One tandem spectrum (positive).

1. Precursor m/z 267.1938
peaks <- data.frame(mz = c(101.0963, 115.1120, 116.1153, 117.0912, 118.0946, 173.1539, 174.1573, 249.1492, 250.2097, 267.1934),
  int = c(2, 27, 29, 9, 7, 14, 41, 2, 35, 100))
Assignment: Small ions: 173.1539 C10H21O2+, 117.0912 C6H13O2+, 115.1120 C7H15O+, 101.0963 C6H13O+. Formula: undetermined. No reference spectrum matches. Retention 484 s.

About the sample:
Source given for the study: environmental samples
Instrument: Q-Exactive
Study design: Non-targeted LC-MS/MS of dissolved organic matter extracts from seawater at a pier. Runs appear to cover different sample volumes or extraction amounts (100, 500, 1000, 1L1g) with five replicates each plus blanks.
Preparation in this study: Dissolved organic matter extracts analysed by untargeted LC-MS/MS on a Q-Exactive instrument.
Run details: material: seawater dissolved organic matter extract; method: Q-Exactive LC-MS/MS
Study: DOM Scripps Pier - 02162016
MassIVE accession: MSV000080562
